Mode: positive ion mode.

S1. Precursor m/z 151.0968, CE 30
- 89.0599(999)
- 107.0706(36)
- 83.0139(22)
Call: C6H15O4+; most likely C6H14O4 as [M+H]+. No structure assigned. Confidence 0.78. Retention time: 2.1 min.
Possible structures for C6H14O4 [M+H]+ (probability): Triethylene glycol, OCCOCCOCCO, p=0.41; not listed, p=0.59
Fragment ions: 89.0599: C4H9O2+ (C2H6O2 lost)

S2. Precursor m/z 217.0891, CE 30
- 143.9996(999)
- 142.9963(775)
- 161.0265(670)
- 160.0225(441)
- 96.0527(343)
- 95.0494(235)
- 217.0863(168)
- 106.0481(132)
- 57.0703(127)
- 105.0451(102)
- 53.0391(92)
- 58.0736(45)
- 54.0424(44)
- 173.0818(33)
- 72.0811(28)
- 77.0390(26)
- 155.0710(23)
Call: Probably not a sample metabolite as such: magnesium adduct ion, MgC4H16N3O4Na+. Confidence 0.55. Retention time: 2.1 min.

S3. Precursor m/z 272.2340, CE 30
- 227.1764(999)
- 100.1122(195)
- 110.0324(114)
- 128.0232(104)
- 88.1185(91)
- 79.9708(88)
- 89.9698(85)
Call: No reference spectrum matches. Tentative formulas, best first: C14H30N3O2+ (48% of fragment height). Losses from the precursor: C2H7N to 227.1764. Fragments with one fitting formula: 100.1122 C6H14N+. Retention time: 2.1 min.

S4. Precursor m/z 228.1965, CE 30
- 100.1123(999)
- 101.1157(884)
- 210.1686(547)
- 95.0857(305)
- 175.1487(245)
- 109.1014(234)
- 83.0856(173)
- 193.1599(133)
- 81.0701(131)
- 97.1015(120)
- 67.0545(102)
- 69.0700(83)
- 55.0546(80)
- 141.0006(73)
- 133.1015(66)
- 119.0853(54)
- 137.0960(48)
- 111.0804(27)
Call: [M+H]+ of C13H25NO2; a weak lead is 13-aminotridec-8-enoic acid, NCCCCC=CCCCCCCC(=O)O or something close to it. Confidence 0.67. The spectrum may be mixed. Retention time: 2.1 min.
Possible structures for C13H25NO2 [M+H]+ (probability): 13-aminotridec-8-enoic acid, NCCCCC=CCCCCCCC(=O)O, p=0.67; not listed, p=0.33
Fragment ions: 55.0546: C4H7+; 67.0545: C5H7+; 69.0700: C5H9+; 81.0701: C6H9+; 83.0856: C6H11+; 95.0857: C7H11+; 97.1015: C7H13+; 100.1123: C6H14N+; 109.1014: C8H13+; 119.0853: C9H11+; 133.1015: C10H13+ (C3H13NO2 lost); 175.1487: C13H19+ (2 H2O + NH3 lost); 193.1599: C13H21O+ (H2O + NH3 lost)

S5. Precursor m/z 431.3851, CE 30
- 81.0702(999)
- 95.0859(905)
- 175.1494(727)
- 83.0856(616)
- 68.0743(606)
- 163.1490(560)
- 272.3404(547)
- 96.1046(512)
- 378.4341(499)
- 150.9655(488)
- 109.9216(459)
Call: Best ion formula, uncertain: C24H51N2O4+. This scan alone may not settle the call. Confidence 0.69. Retention time: 2.1 min.
Fragment ions: 81.0702: C6H9+; 83.0856: C6H11+; 95.0859: C7H11+; 163.1490: C12H19+; 175.1494: C13H19+

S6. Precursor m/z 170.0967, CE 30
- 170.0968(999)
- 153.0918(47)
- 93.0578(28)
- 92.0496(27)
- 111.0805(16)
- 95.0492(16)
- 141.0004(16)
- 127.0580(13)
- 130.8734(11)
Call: Ion formula C12H12N+; adduct and structure open. Retention time: 2.1 min.

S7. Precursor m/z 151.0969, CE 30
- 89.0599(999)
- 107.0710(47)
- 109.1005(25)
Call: C6H15O4+; most likely C6H14O4 as [M+H]+. No structure assigned. Confidence 0.84. Retention time: 2.1 min.
Possible structures for C6H14O4 [M+H]+ (probability): Triethylene glycol, OCCOCCOCCO, p=0.41; not listed, p=0.59
Fragment ions: 89.0599: C4H9O2+ (C2H6O2 lost); 107.0710: C4H11O3+ (C2H4O lost)

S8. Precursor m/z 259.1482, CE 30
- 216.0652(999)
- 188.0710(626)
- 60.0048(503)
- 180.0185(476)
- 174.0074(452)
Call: Best ion formula, uncertain: C12H23N2O2S+. This scan alone may not settle the call. Retention time: 2.1 min.

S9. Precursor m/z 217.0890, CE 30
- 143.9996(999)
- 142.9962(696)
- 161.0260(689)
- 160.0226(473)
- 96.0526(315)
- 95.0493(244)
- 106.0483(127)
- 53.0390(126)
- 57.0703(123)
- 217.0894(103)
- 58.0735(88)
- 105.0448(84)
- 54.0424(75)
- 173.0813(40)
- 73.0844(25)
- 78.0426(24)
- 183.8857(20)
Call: Probably not a sample metabolite as such: magnesium adduct ion, MgC4H16N3O4Na+. Confidence 0.55. Retention time: 2.1 min.

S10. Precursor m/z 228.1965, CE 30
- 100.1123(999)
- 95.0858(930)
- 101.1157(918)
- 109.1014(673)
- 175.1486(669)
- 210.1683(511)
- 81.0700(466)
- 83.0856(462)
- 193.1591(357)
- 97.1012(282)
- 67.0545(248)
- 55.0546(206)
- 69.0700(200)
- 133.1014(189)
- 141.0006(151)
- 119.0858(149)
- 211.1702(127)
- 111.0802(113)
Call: C13H26NO2+; most likely C13H25NO2 as [M+H]+. No structure assigned. Confidence 0.85. Retention time: 2.2 min.
Possible structures for C13H25NO2 [M+H]+ (probability): 13-aminotridec-8-enoic acid, NCCCCC=CCCCCCCC(=O)O, p=0.42; not listed, p=0.58
Fragment ions: 55.0546: C4H7+; 67.0545: C5H7+; 69.0700: C5H9+; 81.0700: C6H9+; 83.0856: C6H11+; 95.0858: C7H11+; 97.1012: C7H13+; 100.1123: C6H14N+; 109.1014: C8H13+; 111.0802: C7H11O+; 119.0858: C9H11+; 133.1014: C10H13+ (C3H13NO2 lost); 175.1486: C13H19+ (2 H2O + NH3 lost); 193.1591: C13H21O+ (H2O + NH3 lost)

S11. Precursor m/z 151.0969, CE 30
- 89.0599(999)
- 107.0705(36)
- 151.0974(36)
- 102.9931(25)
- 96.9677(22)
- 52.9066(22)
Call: C6H15O4+; most likely C6H14O4 as [M+H]+. No structure assigned. Confidence 0.78. Retention time: 2.2 min.
Possible structures for C6H14O4 [M+H]+ (probability): Triethylene glycol, OCCOCCOCCO, p=0.41; not listed, p=0.59
Fragment ions: 89.0599: C4H9O2+ (C2H6O2 lost); 151.0974: C6H15O4+ precursor

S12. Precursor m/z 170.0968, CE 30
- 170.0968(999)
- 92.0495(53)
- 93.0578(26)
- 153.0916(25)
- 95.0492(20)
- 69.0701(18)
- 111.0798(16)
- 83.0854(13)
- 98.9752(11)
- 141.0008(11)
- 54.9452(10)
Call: Ion formula C12H12N+; adduct and structure open. Retention time: 2.2 min.

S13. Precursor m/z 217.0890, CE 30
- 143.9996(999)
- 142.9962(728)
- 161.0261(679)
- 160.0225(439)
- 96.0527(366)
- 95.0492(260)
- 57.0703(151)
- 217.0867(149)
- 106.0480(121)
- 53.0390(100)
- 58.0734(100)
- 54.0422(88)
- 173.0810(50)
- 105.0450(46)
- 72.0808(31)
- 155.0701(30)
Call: Probably not a sample metabolite as such: magnesium adduct ion, MgC4H16N3O4Na+. Confidence 0.55. Retention time: 2.2 min.

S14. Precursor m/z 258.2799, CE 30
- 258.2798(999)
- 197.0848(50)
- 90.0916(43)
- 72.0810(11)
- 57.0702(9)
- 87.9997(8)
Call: Best ion formula, uncertain: C16H36NO+. Confidence 0.89. Retention time: 2.2 min.
Possible structures for C16H36NO [M]+ (probability): dodecyl-(2-hydroxyethyl)-dimethylazanium, CCCCCCCCCCCC[N+](C)(C)CCO, p=0.24; not listed, p=0.76
Fragment ions: 57.0702: C4H9+; 72.0810: C4H10N+; 90.0916: C4H12NO+; 258.2798: C16H36NO+ precursor

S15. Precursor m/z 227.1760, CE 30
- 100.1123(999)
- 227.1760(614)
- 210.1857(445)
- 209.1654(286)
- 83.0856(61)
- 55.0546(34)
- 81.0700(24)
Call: C12H23N2O2+; most likely C12H22N2O2 as [M+H]+. No structure assigned. Confidence 0.73. Retention time: 2.2 min.
Possible structures for C12H22N2O2 [M+H]+ (probability): 1,8-diazacyclotetradecane-2,7-dione, O=C1CCCCC(=O)NCCCCCCN1, p=0.16; not listed, p=0.84
Fragment ions: 83.0856: C6H11+; 100.1123: C6H14N+; 209.1654: C12H21N2O+ (H2O lost); 227.1760: C12H23N2O2+ precursor

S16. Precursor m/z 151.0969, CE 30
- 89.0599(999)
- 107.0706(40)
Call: C6H15O4+; most likely C6H14O4 as [M+H]+. No structure assigned. Confidence 0.78. Retention time: 2.2 min.
Possible structures for C6H14O4 [M+H]+ (probability): Triethylene glycol, OCCOCCOCCO, p=0.41; not listed, p=0.59
Fragment ions: 89.0599: C4H9O2+ (C2H6O2 lost); 107.0706: C4H11O3+ (C2H4O lost)

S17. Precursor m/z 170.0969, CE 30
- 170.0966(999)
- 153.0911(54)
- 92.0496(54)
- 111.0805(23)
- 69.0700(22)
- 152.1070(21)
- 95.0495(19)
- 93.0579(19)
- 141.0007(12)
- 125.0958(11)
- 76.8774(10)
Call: Ion formula C12H12N+; adduct and structure open. Retention time: 2.2 min.

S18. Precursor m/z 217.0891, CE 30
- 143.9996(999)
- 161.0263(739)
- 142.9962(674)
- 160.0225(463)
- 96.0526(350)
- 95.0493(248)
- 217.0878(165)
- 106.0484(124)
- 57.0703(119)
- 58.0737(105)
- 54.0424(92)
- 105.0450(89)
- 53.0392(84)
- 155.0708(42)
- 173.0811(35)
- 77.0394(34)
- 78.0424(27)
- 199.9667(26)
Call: Probably not a sample metabolite as such: magnesium adduct ion, MgC4H16N3O4Na+. Confidence 0.55. Retention time: 2.3 min.

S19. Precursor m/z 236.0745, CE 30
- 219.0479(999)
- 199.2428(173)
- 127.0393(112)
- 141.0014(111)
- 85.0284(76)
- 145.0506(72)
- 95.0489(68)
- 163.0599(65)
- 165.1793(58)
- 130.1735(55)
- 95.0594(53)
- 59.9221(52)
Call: [M+NH4]+ of C12H10O2S, probably Diphenylsulfone, O=S(=O)(c1ccccc1)c1ccccc1. This scan alone may not settle the call. Confidence 0.89. Retention time: 2.3 min.
Possible structures for C12H10O2S [M+NH4]+ (probability): Diphenylsulfone, O=S(=O)(c1ccccc1)c1ccccc1, p=0.89; not listed, p=0.11
Fragment ions: 85.0284: C4H5O2+; 95.0489: C6H7O+; 141.0014: C6H5O2S+ from *S(=O)(=O)c1ccccc1; 219.0479: C12H11O2S+ (NH3 lost)

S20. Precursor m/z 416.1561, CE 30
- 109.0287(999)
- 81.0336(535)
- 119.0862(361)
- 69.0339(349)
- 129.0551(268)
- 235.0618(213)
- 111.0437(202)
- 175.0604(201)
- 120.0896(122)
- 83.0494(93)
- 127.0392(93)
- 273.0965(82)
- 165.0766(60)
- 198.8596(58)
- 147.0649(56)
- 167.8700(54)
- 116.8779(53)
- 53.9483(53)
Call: C18H26NO10+; most likely C18H22O10 as [M+NH4]+. No structure assigned. Confidence 0.85. Retention time: 2.3 min.
Fragment ions: 69.0339: C4H5O+; 81.0336: C5H5O+; 83.0494: C5H7O+; 109.0287: C6H5O2+; 111.0437: C6H7O2+; 119.0862: C9H11+; 127.0392: C6H7O3+; 129.0551: C6H9O3+; 147.0649: C6H11O4+; 165.0766: C6H13O5+; 175.0604: C7H11O5+

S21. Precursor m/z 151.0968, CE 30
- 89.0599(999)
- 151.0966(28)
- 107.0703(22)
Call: C6H15O4+; most likely C6H14O4 as [M+H]+. No structure assigned. Confidence 0.78. Retention time: 2.3 min.
Possible structures for C6H14O4 [M+H]+ (probability): Triethylene glycol, OCCOCCOCCO, p=0.41; not listed, p=0.59
Fragment ions: 89.0599: C4H9O2+ (C2H6O2 lost); 151.0966: C6H15O4+ precursor

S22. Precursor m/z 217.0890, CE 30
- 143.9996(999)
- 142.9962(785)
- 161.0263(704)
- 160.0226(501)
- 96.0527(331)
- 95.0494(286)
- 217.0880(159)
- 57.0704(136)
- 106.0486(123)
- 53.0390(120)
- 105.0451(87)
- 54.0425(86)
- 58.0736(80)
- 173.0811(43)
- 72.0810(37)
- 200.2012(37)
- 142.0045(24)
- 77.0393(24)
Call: Probably not a sample metabolite as such: magnesium adduct ion, MgC4H16N3O4Na+. Confidence 0.55. Retention time: 2.3 min.

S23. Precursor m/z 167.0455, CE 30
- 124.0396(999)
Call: C7H7N2O3+; most likely C7H6N2O3 as [M+H]+. No structure assigned. Confidence 0.72. Retention time: 2.3 min.
Fragment ions: 124.0396: C6H6NO2+ (HNCO lost)

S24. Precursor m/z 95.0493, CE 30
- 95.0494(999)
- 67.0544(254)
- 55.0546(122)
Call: Ion formula C6H7O+; adduct and structure open. This scan alone may not settle the call. Confidence 0.94. Retention time: 2.3 min.
Fragment ions: 67.0544: C5H7+ (CO lost); 95.0494: C6H7O+ precursor

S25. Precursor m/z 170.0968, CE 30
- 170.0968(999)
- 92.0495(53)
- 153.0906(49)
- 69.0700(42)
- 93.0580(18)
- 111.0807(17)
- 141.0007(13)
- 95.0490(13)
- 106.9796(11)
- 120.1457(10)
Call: Ion formula C12H12N+; adduct and structure open. Retention time: 2.3 min.

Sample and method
Species: Homo sapiens
MS platform: Thermo Q Exactive Plus Orbitrap
Study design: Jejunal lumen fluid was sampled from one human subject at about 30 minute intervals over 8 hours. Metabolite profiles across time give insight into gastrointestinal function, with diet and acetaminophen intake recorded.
Material: jejunum lumen supernatant
Time: time point 1
Method: HILIC, positive mode
This injection: factor: Time point 1
Project: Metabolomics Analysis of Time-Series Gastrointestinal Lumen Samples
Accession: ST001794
